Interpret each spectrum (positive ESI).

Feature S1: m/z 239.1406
55.0550 / 31 <C4H7+ loss of C8H12N2O3>, 58.0659 / 19 <C3H8N+ loss of C9H11NO3>, 70.0658 / 20 <C4H8N+ loss of C8H11NO3>, 72.0814 / 15 <C4H10N+ loss of C8H9NO3>, 81.0453 / 16 <C4H5N2+ loss of C8H14O3>, 83.0497 / 18 <C5H7O+ loss of C7H12N2O2>, 84.0813 / 51 <C5H10N+ loss of C7H9NO3>, 101.0601 / 64 <C5H9O2+ loss of C7H10N2O>, 122.0714 / 74, 124.0870 / 25, 130.0865 / 15 <C6H12NO2+ loss of C6H7NO>, 138.0549 / 28 <C7H8NO2+ loss of C5H11NO>, 139.0865 / 34 <C7H11N2O+ loss of C5H8O2>, 140.0341 / 46 <C6H6NO3+ loss of C6H13N>, 156.9745 / 23, 174.9853 / 15, 228.9953 / 14, 239.1399 / 100 <C12H19N2O3+ (precursor)>
Best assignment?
Ion formula probably C12H19N2O3+. Confidence 0.82. Eluted at 21 s.

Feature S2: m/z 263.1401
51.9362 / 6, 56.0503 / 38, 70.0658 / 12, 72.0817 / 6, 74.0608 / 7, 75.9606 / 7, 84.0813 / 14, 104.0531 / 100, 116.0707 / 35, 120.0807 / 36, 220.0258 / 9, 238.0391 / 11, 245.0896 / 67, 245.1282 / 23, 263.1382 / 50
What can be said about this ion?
By mass alone: 120.0807 C8H10N+, 116.0707 C5H10NO2+, 84.0813 C5H10N+, 74.0608 C3H8NO+, 70.0658 C4H8N+. No confident formula. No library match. Eluted at 103 s.

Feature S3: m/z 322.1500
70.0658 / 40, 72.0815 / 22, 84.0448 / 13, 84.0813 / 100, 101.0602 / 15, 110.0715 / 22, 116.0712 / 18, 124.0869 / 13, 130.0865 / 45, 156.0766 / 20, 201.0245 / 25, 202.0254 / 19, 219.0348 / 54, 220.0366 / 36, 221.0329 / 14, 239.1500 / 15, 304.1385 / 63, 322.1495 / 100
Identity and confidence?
By mass alone: 156.0766 C6H10N3O2+, 130.0865 C6H12NO2+, 124.0869 C6H10N3+, 116.0712 C5H10NO2+, 110.0715 C5H8N3+, 101.0602 C5H9O2+, 84.0813 C5H10N+, 84.0448 C4H6NO+, 72.0815 C4H10N+, 70.0658 C4H8N+. No confident formula. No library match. Eluted at 21 s.

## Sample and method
Organism: Rattus norvegicus
Instrument: Q Exactive
Study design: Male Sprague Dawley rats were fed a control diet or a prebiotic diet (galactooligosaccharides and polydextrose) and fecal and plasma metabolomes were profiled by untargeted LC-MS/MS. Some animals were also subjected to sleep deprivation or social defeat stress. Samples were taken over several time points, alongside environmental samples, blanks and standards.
Extract: methanol-water methanol-water (1:1)
Method: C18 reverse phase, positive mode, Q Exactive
Latitude and longitude as deposited: 42.06 N, 87.67 W
Treatment: control diet
Strain: Sprague Dawley
Material: feces
Time: time point 1
Project: ONR Primary - Stool and Plasma
Tags: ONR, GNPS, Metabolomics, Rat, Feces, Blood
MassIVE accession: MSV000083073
